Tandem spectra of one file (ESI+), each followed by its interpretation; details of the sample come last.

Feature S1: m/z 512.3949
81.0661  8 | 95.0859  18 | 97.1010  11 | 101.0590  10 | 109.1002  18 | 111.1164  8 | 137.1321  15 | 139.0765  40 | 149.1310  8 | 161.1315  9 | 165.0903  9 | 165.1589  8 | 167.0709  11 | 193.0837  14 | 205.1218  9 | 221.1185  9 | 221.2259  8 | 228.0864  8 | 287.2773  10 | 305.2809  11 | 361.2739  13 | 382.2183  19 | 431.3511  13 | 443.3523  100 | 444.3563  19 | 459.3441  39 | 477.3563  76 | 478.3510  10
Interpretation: Ion formula probably C29H54NO6+. RT = 11.2 min

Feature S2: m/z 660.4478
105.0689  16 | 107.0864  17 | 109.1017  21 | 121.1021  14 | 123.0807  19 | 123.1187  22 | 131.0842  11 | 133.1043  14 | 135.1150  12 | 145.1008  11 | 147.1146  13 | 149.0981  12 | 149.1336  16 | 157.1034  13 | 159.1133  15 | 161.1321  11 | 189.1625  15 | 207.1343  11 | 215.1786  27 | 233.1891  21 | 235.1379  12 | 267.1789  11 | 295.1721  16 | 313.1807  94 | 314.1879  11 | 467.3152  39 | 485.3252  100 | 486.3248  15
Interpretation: Ion formula probably C38H62NO8+. This scan alone may not settle the call. RT = 11.2 min.
Peak formulas, by exact mass: 107.0864 C8H11+; 109.1017 C8H13+; 123.0807 C8H11O+; 145.1008 C11H13+; 235.1379 C17H17N+•; 295.1721 C20H23O2+; 313.1807 C20H25O3+; 314.1879 C20H26O3+•; 467.3152 C30H43O4+; 485.3252 C30H45O5+; 486.3248 C29H44NO5+

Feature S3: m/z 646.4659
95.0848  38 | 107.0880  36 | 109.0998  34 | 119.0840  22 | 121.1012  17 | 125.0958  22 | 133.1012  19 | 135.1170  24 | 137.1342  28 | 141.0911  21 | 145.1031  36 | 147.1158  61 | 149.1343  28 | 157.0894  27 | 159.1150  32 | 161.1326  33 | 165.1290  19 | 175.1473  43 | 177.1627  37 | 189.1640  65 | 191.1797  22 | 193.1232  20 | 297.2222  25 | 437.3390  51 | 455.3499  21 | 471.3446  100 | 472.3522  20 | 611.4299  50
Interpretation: Losses from the precursor: H2O + NH3 to 611.4299. Small ions: 165.1290 C11H17O+. RT = 11.2 min

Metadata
Source given for the study: eudicotyledons
Instrument: Maxis II q-TOF
Preparation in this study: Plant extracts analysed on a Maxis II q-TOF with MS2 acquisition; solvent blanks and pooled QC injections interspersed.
Data set: Various plant parts
Repository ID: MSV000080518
